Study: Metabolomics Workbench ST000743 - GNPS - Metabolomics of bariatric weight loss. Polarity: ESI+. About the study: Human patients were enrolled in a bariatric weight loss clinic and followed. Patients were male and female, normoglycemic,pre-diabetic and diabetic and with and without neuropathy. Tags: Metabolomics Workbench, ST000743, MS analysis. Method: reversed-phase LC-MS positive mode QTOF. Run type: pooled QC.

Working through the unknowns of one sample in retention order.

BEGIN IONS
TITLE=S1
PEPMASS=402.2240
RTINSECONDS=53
105.0724 3
133.0649 100 C9H9O+
171.1165 5 C13H15+
189.1268 2
235.1301 5
251.1279 83 C14H19O4+
321.1808 2
339.1956 2
367.1897 4 C23H27O4+ loss of H2O + NH3
385.2002 30 C23H29O5+ loss of NH3
402.2243 14 C23H32NO5+ (precursor)
END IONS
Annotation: Ion formula probably C23H32NO5+.

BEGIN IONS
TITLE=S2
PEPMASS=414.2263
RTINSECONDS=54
107.0872 5
119.0860 75 C9H11+
129.0551 4
133.0649 7 C9H9O+
135.0810 17 C9H11O+
159.1168 3
199.1143 3
207.0994 4
217.1194 5
247.1321 4 C15H19O3+
263.1280 32 C15H19O4+
397.2019 100 C24H29O5+ loss of NH3
414.2279 55 C24H32NO5+ (precursor)
END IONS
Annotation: Likely formula C24H28O5 ([M+NH4]+, ion C24H32NO5+).

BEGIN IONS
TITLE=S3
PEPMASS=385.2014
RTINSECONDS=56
59.0628 3
79.0548 2
105.0708 4
119.0840 2
133.0646 100 C9H9O+
151.0736 2
235.1337 5 C14H19O3+
251.1277 66 C14H19O4+
332.2734 6
350.2808 6
367.2003 5
368.1821 3
368.2860 2
385.2025 20 C23H29O5+ (precursor)
END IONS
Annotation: Likely formula C23H28O5 ([M+H]+, ion C23H29O5+).

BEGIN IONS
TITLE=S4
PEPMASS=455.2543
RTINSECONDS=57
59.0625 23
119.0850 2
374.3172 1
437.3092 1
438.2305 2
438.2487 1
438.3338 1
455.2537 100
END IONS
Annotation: The ion is C26H35N2O5+. This ion alone may not settle the call.

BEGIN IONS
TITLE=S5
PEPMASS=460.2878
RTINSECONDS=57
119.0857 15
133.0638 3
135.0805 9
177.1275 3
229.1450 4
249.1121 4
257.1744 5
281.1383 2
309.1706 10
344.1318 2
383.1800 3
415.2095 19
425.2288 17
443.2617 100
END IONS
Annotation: Mass differences fit NH3 to 443.2617. Small ions: 135.0805 C9H11O+, 119.0857 C9H11+. No formula scored well. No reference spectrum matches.

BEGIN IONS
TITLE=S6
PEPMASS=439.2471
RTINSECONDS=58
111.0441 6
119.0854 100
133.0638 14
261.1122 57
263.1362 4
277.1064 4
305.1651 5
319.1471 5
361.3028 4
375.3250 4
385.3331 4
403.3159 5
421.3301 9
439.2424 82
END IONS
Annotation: Small ions: 119.0854 C9H11+, 111.0441 C6H7O2+. No formula scored well. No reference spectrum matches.

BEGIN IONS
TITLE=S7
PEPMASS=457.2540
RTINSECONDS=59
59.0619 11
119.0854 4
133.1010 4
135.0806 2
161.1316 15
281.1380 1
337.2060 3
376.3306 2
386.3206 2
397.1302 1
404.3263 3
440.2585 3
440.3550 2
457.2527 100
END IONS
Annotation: Small ions: 161.1316 C12H17+, 135.0806 C9H11O+, 133.1010 C10H13+, 119.0854 C9H11+. No formula scored well. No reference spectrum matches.

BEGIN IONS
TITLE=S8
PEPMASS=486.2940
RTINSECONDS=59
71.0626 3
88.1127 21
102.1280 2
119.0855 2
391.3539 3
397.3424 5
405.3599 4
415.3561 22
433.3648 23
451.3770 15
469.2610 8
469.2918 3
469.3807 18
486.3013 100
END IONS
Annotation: Small ions: 119.0855 C9H11+, 102.1280 C6H16N+, 88.1127 C5H14N+. No formula scored well. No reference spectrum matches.

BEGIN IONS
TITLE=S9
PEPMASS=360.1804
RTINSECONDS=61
105.0339 19 C7H5O+
163.0742 100 C10H11O2+
301.1389 3
343.1543 28 C20H23O5+ loss of NH3
360.1782 10 C20H26NO5+ (precursor)
END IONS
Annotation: [M+NH4]+ of C20H22O5; a weak lead is Di(propylene glycol) dibenzoate, CC(COCC(C)OC(=O)c1ccccc1)OC(=O)c1ccccc1 or something close to it.
Possible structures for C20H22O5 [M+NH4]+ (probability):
  40% Di(propylene glycol) dibenzoate, CC(COCC(C)OC(=O)c1ccccc1)OC(=O)c1ccccc1
  8% 3-(3-benzoyloxypropoxy)propyl benzoate, O=C(OCCCOCCCOC(=O)c1ccccc1)c1ccccc1
  4% 2-(2-benzoyloxypropoxy)propyl benzoate, CC(COC(=O)c1ccccc1)OCC(C)OC(=O)c1ccccc1
  3% 2-(1-benzoyloxypropan-2-yloxy)propyl benzoate, CC(COC(=O)c1ccccc1)OC(C)COC(=O)c1ccccc1
  45% not listed

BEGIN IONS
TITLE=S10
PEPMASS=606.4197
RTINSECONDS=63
171.1001 3
229.1406 2
257.1740 5 C14H25O4+
315.2154 11 C17H31O5+
343.2465 5 C19H35O5+
427.2692 5
485.3114 12
513.3376 18
571.3845 100 C31H55O9+ loss of H2O + NH3
589.3889 6
606.4185 50 C31H60NO10+ (precursor)
END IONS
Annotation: Likely formula C31H56O10 ([M+NH4]+, ion C31H60NO10+).

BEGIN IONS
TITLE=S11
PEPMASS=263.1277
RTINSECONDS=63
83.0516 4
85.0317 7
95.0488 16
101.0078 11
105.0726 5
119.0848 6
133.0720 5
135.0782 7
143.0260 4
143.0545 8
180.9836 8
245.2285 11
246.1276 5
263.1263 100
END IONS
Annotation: The ion is C15H19O4+.

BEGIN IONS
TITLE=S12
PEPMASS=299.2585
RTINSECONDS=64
57.0709 5
81.0710 9
95.0873 7
109.1033 8
123.1147 5
130.9371 21
141.1264 5 C9H17O+
187.0008 22
243.0669 7
245.2239 7
253.2474 5
263.2304 18
281.2475 100 C18H33O2+ loss of H2O
299.2570 47 C18H35O3+ (precursor)
END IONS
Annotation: Ion formula probably C18H35O3+. A better scan would help confirm this.
Possible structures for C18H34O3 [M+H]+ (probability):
  9% 10-Oxooctadecanoic acid, CCCCCCCCC(=O)CCCCCCCCC(=O)O
  5% 12-Oxooctadecanoic acid, CCCCCCC(=O)CCCCCCCCCCC(=O)O
  3% 4-Oxooctadecanoic acid, CCCCCCCCCCCCCCC(=O)CCC(=O)O
  83% not listed

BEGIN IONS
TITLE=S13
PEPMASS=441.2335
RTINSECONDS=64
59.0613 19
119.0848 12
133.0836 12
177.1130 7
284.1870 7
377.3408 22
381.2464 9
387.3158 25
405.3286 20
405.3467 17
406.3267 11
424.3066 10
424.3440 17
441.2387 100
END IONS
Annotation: Small ions: 119.0848 C9H11+. No formula scored well. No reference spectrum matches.

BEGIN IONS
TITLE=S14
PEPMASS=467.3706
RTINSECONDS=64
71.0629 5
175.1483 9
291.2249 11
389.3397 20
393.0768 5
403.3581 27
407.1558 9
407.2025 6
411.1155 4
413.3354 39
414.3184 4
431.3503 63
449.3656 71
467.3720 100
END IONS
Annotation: Ion formula probably C28H51O5+. A better scan would help confirm this.

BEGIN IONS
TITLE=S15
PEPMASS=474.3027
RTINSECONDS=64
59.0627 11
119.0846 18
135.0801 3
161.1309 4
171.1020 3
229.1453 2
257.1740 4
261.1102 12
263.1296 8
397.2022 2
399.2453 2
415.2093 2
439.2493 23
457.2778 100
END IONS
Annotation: Mass differences fit NH3 to 457.2778. Small ions: 119.0846 C9H11+. No formula scored well. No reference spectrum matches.

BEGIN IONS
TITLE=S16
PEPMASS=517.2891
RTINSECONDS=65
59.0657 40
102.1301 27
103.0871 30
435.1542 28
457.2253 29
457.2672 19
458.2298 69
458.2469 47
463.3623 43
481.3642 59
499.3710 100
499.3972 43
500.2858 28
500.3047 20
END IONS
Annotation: Mass differences fit C2H4O2 to 457.2672. Small ions: 103.0871 C4H11N2O+. No formula scored well. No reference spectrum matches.

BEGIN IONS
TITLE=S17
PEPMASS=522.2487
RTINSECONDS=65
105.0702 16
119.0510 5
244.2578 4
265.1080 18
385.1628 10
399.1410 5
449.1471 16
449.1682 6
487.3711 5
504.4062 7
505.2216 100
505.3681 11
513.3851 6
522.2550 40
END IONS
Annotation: Mass differences fit NH3 to 505.2216. Candidate ion formulas, none certain: C30H36NO7+ (score 0.81, explains 55%). Under C30H36NO7+: main product ions: 505.2216 C30H33O7+, 399.1410 C22H23O7+, 385.1628 C22H25O6+, 265.1080 C14H17O5+, 105.0702 C8H9+. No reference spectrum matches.

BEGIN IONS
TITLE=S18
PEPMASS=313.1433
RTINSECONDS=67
65.0403 3
91.0549 75 C7H7+
149.0228 100 C8H5O3+
205.0852 30 C12H13O3+
239.0688 6 C15H11O3+ loss of C4H10O
313.1444 39 C19H21O4+ (precursor)
END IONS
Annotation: [M+H]+ of C19H20O4; probably Benzyl butyl phthalate, CCCCOC(=O)c1ccccc1C(=O)OCc1ccccc1 or a near isomer. Class: Benzene and substituted derivatives.
Possible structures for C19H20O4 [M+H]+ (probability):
  45% Benzyl butyl phthalate, CCCCOC(=O)c1ccccc1C(=O)OCc1ccccc1
  55% not listed

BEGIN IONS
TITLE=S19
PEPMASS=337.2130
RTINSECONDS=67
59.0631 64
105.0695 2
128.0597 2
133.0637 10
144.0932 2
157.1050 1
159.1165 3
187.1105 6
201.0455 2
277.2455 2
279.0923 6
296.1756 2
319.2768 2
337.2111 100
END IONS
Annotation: Ion formula probably C18H34KO3+. This ion alone may not settle the call.

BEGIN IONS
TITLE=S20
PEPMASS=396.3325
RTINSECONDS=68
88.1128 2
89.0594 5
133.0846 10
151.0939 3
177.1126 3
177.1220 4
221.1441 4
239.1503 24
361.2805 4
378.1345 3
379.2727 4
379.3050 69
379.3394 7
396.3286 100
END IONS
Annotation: Mass differences fit NH3 to 379.3050. Small ions: 89.0594 C4H9O2+. No formula scored well. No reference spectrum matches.

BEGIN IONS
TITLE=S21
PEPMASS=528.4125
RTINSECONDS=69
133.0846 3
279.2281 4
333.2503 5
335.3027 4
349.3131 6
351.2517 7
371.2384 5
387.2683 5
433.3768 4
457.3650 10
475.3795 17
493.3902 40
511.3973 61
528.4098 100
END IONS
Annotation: Ion formula probably C26H58NO9+. A better scan would help confirm this.

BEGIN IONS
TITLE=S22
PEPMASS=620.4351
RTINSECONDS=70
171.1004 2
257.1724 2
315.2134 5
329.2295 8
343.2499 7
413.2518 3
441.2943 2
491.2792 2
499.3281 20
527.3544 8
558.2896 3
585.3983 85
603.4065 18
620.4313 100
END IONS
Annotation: Mass differences fit NH3 to 603.4065, H2O + NH3 to 585.3983. No formula scored well. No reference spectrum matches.

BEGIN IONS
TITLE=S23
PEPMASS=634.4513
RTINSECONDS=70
171.0990 3
257.1750 8 C14H25O4+
291.2336 2
343.2462 22 C19H35O5+
427.2650 5
513.3387 47
599.4128 95 C33H59O9+ loss of H2O + NH3
617.1909 5
617.4240 36 C33H61O10+ loss of NH3
634.4471 100 C33H64NO10+ (precursor)
END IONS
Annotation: Likely formula C33H60O10 ([M+NH4]+, ion C33H64NO10+).
Possible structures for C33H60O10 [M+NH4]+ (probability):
  17% CC(C)(CO)COC(=O)CCCCCCCC(=O)OCC(C)(C)COC(=O)CCCCCCCC(=O)OCC(C)(C)CO (in silico)
  83% not listed

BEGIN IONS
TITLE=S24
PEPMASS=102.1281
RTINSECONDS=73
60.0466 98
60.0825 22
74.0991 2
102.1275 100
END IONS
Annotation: Ion formula probably C6H16N+.

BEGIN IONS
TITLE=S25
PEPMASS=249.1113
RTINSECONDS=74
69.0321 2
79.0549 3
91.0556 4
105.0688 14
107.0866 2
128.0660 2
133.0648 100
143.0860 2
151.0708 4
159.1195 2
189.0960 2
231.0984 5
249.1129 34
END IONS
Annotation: Candidate ion formulas, none certain: C14H17O4+ (score 0.92, explains 39%). Top candidate: [M+H]+ of C14H16O4. Under C14H17O4+: fragment formulas: 133.0648 C9H9O+, 105.0688 C8H9+. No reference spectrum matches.

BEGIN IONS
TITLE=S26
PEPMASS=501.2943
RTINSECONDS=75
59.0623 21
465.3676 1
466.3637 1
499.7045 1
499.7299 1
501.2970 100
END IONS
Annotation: Ion formula probably C28H41N2O6+. This ion alone may not settle the call.

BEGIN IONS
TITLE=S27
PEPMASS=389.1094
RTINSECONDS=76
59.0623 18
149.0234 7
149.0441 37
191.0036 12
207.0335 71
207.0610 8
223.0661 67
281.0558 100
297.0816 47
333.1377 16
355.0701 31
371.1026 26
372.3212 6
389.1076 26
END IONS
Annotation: Reads as siloxane background ion. A better scan would help confirm this.

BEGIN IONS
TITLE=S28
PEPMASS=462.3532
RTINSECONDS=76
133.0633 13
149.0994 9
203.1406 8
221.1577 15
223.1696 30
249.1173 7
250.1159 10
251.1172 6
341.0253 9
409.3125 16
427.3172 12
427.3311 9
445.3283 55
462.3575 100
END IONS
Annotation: Mass differences fit NH3 to 445.3283, H2O + NH3 to 427.3172. Candidate ion formulas, none certain: C23H48N3O6+ (score 0.27, explains 54%). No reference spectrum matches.

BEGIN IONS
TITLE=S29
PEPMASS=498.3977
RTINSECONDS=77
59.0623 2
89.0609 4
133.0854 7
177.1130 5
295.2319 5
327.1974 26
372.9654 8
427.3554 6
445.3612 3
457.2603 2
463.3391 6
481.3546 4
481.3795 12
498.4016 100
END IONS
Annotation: Ion formula probably C25H56NO8+. A better scan would help confirm this.
